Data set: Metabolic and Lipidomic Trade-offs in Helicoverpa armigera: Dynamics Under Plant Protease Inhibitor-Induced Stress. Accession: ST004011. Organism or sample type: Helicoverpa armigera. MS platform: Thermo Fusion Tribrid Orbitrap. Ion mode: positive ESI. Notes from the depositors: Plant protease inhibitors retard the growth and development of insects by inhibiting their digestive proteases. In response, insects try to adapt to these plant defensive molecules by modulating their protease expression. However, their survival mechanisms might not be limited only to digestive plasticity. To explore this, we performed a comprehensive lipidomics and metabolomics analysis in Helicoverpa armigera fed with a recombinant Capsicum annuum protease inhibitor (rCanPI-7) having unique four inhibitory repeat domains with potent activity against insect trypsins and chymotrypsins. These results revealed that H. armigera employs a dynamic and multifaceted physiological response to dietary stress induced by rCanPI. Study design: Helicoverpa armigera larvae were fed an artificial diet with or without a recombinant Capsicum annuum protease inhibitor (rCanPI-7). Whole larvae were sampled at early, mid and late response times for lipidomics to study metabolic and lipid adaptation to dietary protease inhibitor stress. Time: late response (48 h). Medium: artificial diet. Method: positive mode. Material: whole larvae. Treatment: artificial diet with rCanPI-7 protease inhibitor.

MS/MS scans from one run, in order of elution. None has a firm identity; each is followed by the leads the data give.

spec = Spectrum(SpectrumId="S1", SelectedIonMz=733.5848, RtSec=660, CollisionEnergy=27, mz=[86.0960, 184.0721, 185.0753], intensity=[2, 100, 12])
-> A weak lead: SM 35:1;O3, C40H81N2O7P, [M+H]+. (p = 0.70) The spectrum may be mixed.

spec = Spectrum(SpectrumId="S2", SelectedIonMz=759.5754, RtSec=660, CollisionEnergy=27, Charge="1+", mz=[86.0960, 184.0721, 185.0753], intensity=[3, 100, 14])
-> A weak lead: PC 34:2, C42H80NO8P, [M+H]+. What was isolated is the M+1 isotope of that ion. (p = 0.50)

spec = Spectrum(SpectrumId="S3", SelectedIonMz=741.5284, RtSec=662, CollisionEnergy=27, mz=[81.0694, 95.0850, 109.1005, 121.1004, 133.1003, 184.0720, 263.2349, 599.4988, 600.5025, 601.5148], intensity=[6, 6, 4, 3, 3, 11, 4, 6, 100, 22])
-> Best ion formula, uncertain: C41H75NO8P+. What was isolated is the M+1 isotope of that ion.

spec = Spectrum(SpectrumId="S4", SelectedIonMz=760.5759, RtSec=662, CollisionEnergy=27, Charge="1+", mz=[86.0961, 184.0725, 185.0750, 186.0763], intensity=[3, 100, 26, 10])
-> Lipid PC 34:2 (C42H80NO8P, [M+H]+); chains and positions are not fixed. What was isolated is the M+2 isotope of that ion. (p = 0.92)

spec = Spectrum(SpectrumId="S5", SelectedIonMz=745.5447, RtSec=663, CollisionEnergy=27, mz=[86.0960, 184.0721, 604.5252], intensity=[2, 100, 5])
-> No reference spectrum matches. Formula candidates: C40H74N4NaO7+ (score 0.08, explains 100%). The spectrum may be mixed.

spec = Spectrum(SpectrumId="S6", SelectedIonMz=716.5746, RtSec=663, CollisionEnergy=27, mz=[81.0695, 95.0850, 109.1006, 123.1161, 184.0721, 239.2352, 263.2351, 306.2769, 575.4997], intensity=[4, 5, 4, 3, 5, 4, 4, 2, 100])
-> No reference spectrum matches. Formula candidates: C44H79NO4P+ (score 0.45, explains 100%). By mass alone: 95.0850 C7H11+. The spectrum may be mixed.

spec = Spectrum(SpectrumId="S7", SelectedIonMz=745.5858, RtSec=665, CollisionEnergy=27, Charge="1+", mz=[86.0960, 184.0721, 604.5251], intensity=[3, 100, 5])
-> C41H82N2O7P+; most likely C41H81N2O7P as [M+H]+. No structure assigned. (p = 0.79)

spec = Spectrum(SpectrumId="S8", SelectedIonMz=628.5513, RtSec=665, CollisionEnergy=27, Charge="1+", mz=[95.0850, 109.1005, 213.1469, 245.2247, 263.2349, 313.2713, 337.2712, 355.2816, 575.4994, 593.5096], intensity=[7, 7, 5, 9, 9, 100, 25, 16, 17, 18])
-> Fragment formulas: 593.5096 C37H69O5+, 575.4994 C37H67O4+, 355.2816 C21H39O4+, 337.2712 C21H37O3+, 313.2713 C19H37O3+, 263.2349 C18H31O+. C37H74NO6+; most likely C37H70O6 as [M+NH4]+. No structure assigned. (p = 0.98)

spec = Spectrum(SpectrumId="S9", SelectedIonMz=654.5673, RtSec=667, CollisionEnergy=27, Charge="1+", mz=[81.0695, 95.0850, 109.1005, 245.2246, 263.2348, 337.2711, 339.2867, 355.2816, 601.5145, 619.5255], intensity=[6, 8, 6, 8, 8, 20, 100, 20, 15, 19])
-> Best ion formula, uncertain: C39H76NO6+.

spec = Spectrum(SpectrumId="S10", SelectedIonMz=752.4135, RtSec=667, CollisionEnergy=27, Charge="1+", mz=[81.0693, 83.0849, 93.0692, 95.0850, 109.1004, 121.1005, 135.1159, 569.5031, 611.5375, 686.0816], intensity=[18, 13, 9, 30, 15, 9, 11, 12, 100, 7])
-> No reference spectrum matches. No confident formula. By mass alone: 135.1159 C10H15+, 109.1004 C8H13+, 95.0850 C7H11+, 83.0849 C6H11+, 81.0693 C6H9+.

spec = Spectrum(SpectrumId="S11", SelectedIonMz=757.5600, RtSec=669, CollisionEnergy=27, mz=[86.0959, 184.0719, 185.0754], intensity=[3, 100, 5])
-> Probably PC 34:3, C42H78NO8P, as [M+H]+. What was isolated is the M+1 isotope of that ion. (p = 0.88)

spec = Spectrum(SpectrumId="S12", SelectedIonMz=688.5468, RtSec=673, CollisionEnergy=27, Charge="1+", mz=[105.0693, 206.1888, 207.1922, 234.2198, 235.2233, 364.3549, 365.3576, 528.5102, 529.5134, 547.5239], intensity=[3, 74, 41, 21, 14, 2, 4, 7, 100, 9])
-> Composition C38H76N2O6P+; not identified further. What was isolated is the M+1 isotope of that ion.

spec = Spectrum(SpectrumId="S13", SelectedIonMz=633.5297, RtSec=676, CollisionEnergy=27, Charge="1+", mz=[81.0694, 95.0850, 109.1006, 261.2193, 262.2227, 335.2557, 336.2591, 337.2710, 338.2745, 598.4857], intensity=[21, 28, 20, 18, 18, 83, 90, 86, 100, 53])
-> Composition C39H70NO5+; not identified further. Class: Glycerolipids. What was isolated is the M+1 isotope of that ion. (p = 0.98)

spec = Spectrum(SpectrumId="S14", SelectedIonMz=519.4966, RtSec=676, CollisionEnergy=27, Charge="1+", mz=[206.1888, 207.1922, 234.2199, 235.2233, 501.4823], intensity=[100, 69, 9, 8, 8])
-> Probably Cer 34:2;O2, C34H65NO3, as [M+H-H2O]+. What was isolated is the M+1 isotope of that ion. (p = 0.85)

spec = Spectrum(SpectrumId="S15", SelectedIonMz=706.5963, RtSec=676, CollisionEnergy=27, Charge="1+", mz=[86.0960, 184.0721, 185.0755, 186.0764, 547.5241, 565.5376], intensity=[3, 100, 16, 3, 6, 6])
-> Best ion formula, uncertain: C39H82N2O6P+. What was isolated is the M+1 isotope of that ion. (p = 0.79)

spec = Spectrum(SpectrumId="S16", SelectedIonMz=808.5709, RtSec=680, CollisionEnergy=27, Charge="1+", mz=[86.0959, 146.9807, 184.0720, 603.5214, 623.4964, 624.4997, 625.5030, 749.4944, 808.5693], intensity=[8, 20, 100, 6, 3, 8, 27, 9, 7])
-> Best ion formula, uncertain: C42H83NO11P+. The call may need more than this one scan. (p = 0.82).
Possible structures for C42H82NO11P [M+H]+ (probability): 0.24 CCCCCCCCCCCCCCCC(=O)OCC(COP(=O)([O-])OCC[N+](C)(C)C)OC(=O)CCCCCCCC1OOC(CCCCCCCC)O1; 0.76 not listed

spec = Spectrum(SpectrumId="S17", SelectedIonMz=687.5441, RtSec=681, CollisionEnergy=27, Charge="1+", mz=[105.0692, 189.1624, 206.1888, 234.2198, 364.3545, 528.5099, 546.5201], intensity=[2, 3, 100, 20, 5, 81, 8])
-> Probably PE-Cer 36:2;O2, C38H75N2O6P, as [M+H]+. (p = 0.79)

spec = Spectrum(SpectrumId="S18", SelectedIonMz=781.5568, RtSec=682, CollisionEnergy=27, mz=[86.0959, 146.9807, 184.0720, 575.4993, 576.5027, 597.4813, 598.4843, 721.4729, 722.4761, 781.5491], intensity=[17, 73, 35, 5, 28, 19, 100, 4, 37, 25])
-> Lipid PC 34:2 (C42H80NO8P, [M+Na]+); chains and positions are not fixed. What was isolated is the M+1 isotope of that ion. (p = 0.91)

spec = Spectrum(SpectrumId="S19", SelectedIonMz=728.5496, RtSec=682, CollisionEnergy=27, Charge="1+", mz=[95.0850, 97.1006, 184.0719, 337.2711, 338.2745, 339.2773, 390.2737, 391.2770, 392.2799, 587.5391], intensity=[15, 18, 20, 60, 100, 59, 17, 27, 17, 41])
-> Composition C41H77NO7P+; not identified further. What was isolated is the M+2 isotope of that ion.

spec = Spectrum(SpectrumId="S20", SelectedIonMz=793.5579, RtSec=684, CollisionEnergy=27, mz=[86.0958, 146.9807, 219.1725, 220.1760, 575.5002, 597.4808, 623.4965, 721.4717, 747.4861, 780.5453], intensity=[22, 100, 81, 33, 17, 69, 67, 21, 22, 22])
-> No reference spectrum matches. No confident formula. By mass alone: 86.0958 C5H12N+. The spectrum may be mixed.

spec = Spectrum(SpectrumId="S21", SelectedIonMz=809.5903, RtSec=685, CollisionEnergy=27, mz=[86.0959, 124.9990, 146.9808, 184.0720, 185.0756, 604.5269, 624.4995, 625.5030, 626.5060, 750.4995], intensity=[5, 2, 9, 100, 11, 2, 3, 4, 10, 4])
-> Best ion formula, uncertain: C46H83NO8P+. What was isolated is the M+1 isotope of that ion. (p = 0.78)

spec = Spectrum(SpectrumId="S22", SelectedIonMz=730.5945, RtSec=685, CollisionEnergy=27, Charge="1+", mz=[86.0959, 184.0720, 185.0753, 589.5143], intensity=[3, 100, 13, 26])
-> Lipid SM 36:2;O2 (C41H81N2O6P, [M+H]+); chains and positions are not fixed. What was isolated is the M+1 isotope of that ion. (p = 0.93)

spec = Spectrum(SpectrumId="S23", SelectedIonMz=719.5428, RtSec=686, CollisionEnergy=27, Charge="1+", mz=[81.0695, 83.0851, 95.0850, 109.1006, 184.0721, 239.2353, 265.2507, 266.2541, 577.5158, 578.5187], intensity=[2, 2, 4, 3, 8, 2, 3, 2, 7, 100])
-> Composition C39H77NO8P+; not identified further. What was isolated is the M+1 isotope of that ion.

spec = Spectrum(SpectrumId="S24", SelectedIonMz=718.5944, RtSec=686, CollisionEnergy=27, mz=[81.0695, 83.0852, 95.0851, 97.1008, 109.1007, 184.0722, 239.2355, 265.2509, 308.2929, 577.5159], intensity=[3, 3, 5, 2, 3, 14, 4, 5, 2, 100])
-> Composition C40H82N2O6P+; not identified further. What was isolated is the M+1 isotope of that ion. The spectrum may be mixed.

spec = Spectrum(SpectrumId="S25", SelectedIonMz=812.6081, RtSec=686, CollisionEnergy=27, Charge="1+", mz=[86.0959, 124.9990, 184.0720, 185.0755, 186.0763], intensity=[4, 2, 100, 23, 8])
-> Lipid PC 38:4 (C46H84NO8P, [M+H]+); chains and positions are not fixed. What was isolated is the M+2 isotope of that ion. (p = 0.91)

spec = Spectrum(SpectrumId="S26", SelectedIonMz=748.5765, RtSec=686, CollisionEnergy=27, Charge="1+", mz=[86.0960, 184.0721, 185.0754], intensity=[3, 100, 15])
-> Lipid PC 33:1 (C41H80NO8P, [M+H]+); chains and positions are not fixed. What was isolated is the M+2 isotope of that ion. (p = 0.91) The spectrum may be mixed.

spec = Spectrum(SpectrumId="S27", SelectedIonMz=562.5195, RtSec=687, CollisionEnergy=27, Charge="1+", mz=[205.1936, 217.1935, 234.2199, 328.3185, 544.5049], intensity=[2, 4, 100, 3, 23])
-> Peaks explained: 544.5049 C36H66NO2+, 234.2199 C16H28N+. A weak lead: Cer 36:3;O2, C36H67NO3, [M+H]+. (p = 0.68)

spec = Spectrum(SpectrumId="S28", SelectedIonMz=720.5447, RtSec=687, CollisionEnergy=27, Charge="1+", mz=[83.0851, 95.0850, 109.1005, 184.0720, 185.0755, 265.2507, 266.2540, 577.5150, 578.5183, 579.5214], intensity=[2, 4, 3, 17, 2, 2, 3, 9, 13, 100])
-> Best ion formula, uncertain: C39H77NO8P+. What was isolated is the M+2 isotope of that ion. (p = 0.86)

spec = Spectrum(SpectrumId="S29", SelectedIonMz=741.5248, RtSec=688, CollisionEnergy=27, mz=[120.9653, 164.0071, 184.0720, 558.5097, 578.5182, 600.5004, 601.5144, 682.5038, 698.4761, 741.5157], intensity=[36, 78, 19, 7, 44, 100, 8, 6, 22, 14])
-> Best ion formula, uncertain: C41H75NO8P+. What was isolated is the M+1 isotope of that ion.

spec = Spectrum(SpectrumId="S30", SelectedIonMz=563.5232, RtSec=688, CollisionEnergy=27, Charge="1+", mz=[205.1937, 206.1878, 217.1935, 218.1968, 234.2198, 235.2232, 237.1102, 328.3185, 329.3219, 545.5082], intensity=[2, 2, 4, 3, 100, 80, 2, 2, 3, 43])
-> Composition C36H68NO3+; not identified further. What was isolated is the M+1 isotope of that ion.

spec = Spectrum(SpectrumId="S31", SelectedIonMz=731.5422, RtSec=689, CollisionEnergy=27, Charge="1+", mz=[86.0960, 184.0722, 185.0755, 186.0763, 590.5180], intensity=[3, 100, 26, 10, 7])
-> Composition C40H77NO8P+; not identified further. Class: Glycerophospholipids. What was isolated is the M+1 isotope of that ion. (p = 0.98) The spectrum may be mixed.

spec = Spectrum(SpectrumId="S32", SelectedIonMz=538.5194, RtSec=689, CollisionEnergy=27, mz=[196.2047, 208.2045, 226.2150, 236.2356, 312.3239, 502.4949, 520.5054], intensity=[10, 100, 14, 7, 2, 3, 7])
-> A weak lead: Cer 34:1;O2, C34H67NO3, [M+H]+. (p = 0.70)

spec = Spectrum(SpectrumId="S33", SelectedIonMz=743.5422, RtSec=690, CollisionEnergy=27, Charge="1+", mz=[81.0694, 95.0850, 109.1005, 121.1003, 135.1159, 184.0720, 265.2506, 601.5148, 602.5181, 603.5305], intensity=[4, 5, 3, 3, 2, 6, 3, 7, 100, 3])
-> Composition C41H77NO8P+; not identified further. What was isolated is the M+1 isotope of that ion.

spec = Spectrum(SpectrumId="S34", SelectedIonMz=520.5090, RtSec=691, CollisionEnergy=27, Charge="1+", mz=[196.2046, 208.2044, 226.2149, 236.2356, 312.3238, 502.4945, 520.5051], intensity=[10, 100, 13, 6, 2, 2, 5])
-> Probably Cer 34:1;O2, C34H67NO3, as [M+H-H2O]+. (p = 0.78)
